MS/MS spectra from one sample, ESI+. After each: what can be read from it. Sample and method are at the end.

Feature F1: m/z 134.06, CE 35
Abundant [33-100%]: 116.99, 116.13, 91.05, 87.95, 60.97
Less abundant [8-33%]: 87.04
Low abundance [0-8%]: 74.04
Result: Best ion formula, uncertain: C3H8N3O3+. The call may need more than this one scan. Retention 6.4 min.

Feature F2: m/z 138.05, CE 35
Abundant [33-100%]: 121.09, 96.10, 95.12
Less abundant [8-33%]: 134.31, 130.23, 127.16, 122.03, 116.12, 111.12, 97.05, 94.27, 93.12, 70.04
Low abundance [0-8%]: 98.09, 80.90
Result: Best ion formula, uncertain: C7H8NO2+. The call may need more than this one scan. Retention 6.8 min.

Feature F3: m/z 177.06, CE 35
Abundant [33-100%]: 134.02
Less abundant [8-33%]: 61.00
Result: Best ion formula, uncertain: C4H9N4O4+. The call may need more than this one scan. Retention 6.4 min.

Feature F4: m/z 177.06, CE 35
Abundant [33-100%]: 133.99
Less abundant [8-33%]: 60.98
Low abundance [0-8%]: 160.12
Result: Best ion formula, uncertain: C4H9N4O4+. The call may need more than this one scan. Retention 6.7 min.

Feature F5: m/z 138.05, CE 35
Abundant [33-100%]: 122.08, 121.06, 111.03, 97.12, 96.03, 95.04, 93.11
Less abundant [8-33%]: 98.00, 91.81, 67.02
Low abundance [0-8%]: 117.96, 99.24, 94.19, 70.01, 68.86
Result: Best ion formula, uncertain: C7H8NO2+. The call may need more than this one scan. Retention 6.9 min.

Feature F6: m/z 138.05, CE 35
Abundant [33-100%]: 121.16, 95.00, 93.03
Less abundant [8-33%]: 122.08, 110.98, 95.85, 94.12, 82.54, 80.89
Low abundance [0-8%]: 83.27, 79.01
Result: Best ion formula, uncertain: C7H8NO2+. The call may need more than this one scan. Retention 6.8 min.

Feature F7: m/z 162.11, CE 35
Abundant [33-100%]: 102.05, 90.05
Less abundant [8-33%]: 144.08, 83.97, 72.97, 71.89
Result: Best ion formula, uncertain: C7H16NO3+. The call may need more than this one scan. Retention 6.9 min.

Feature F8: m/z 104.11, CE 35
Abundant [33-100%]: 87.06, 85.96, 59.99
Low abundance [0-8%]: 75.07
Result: Best ion formula, uncertain: C5H14NO+. The call may need more than this one scan. Retention 6.2 min.

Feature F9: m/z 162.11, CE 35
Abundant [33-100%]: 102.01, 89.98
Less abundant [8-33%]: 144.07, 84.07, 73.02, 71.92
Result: Best ion formula, uncertain: C7H16NO3+. The call may need more than this one scan. Retention 6.8 min.

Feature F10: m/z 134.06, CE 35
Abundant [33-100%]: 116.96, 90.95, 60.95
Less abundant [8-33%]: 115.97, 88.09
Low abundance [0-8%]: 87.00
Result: Best ion formula, uncertain: C3H8N3O3+. The call may need more than this one scan. Retention 6.4 min.

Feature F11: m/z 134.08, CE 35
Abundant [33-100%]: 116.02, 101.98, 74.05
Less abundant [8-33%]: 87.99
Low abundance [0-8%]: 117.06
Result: Best ion formula, uncertain: C5H12NO3+. The call may need more than this one scan. Retention 6.7 min.

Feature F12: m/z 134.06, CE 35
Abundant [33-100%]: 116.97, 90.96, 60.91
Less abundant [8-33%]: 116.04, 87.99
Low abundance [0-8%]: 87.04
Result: Best ion formula, uncertain: C3H8N3O3+. The call may need more than this one scan. Retention 6.4 min.

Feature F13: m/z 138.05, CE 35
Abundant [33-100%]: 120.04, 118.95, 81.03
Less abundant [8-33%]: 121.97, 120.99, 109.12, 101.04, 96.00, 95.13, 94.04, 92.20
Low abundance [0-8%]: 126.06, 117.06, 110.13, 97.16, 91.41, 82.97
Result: Best ion formula, uncertain: C7H8NO2+. The call may need more than this one scan. Retention 6.7 min.

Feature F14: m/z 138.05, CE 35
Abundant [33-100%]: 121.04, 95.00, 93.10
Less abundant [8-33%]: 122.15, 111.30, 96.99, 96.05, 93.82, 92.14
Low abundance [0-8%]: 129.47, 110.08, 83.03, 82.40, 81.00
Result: Best ion formula, uncertain: C7H8NO2+. The call may need more than this one scan. Retention 6.7 min.

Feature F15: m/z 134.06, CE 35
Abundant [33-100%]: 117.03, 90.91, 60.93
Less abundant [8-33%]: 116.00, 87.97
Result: Best ion formula, uncertain: C3H8N3O3+. The call may need more than this one scan. Retention 6.3 min.

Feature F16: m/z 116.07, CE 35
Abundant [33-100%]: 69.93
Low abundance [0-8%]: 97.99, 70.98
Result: Best ion formula, uncertain: C5H10NO2+. The call may need more than this one scan. Retention 6.6 min.

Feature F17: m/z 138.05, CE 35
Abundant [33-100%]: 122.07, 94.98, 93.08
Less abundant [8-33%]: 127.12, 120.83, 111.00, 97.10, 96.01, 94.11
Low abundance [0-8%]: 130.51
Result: Best ion formula, uncertain: C7H8NO2+. The call may need more than this one scan. Retention 6.8 min.

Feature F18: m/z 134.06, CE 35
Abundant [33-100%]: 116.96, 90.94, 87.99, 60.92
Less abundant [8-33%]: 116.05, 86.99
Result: Best ion formula, uncertain: C3H8N3O3+. The call may need more than this one scan. Retention 6.3 min.

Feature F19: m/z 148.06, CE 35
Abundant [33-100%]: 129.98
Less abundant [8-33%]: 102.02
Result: Best ion formula, uncertain: C5H10NO4+. The call may need more than this one scan. Retention 6.2 min.

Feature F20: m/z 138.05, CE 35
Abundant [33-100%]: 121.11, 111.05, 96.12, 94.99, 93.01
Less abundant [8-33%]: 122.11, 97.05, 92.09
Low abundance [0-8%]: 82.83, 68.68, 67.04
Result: Best ion formula, uncertain: C7H8NO2+. The call may need more than this one scan. Retention 6.8 min.

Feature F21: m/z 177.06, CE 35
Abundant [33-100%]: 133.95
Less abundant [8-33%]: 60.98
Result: Best ion formula, uncertain: C4H9N4O4+. The call may need more than this one scan. Retention 6.4 min.

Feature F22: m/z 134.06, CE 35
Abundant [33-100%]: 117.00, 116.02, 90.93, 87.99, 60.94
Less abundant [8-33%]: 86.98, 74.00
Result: Best ion formula, uncertain: C3H8N3O3+. The call may need more than this one scan. Retention 6.4 min.

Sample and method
Listed for the study as a whole: Medicago truncatula, blank sample
Instrument: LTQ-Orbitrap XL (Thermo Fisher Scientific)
Sample metadata: treatment: 34S-labeled; cultivar: Jemalong A17; organism: Medicago truncatula
Project: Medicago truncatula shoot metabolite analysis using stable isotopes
